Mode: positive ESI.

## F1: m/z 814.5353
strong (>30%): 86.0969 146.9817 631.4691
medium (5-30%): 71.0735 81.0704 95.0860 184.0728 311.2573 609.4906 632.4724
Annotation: Tentative composition C45H78NNaO8P+. Retention time: 3496 s.
Annotated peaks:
81.0704: C6H9+
86.0969: C5H12N+
95.0860: C7H11+
146.9817: C2H5NaO4P+
311.2573: C17H36NaO3+
609.4906: C40H65O4+
631.4691: C33H69NaO7P+

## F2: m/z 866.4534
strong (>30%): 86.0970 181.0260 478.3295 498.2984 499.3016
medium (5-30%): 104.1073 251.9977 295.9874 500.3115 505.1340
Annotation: Small ions: 104.1073 C5H14NO+, 86.0970 C5H12N+. Retention time: 3495 s.

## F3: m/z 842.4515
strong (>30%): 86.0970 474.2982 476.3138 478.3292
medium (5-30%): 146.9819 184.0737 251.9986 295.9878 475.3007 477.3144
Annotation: Small ions: 86.0970 C5H12N+. Retention time: 3497 s.

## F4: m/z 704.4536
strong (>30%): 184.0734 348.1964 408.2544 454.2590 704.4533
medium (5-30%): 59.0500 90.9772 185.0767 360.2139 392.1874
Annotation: Not annotated. Retention time: 3497 s.

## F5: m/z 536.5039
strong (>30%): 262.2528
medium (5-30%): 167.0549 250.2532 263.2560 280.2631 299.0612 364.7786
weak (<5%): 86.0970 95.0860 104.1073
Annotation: The ion is C34H66NO3+. Retention time: 3494 s.

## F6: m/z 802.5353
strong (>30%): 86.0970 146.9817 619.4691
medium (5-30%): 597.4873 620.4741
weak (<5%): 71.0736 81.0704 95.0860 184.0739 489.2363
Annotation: Tentative composition C44H78NNaO8P+. Class: Glycerophospholipids. Estimated probability 0.78. Retention time: 3493 s.
Annotated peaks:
81.0704: C6H9+
86.0970: C5H12N+
95.0860: C7H11+
146.9817: C2H5NaO4P+
619.4691: C32H69NaO7P+

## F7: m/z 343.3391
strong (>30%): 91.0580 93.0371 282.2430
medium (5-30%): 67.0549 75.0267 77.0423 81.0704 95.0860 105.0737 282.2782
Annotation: Small ions: 95.0860 C7H11+, 81.0704 C6H9+, 67.0549 C5H7+. Retention time: 3494 s.

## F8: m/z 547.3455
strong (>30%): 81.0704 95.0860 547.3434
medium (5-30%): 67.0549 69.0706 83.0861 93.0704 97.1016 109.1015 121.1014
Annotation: Small ions: 121.1014 C9H13+, 109.1015 C8H13+, 97.1016 C7H13+, 95.0860 C7H11+, 93.0704 C7H9+, 83.0861 C6H11+, 81.0704 C6H9+, 69.0706 C5H9+, 67.0549 C5H7+. Retention time: 3494 s.

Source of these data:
Source: Bathymodiolus childressi
Mass spectrometer: Q Exactive
Preparation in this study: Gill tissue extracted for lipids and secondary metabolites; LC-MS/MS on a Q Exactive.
Material: gill tissue
Dataset: Bathymodiolus comp
Repository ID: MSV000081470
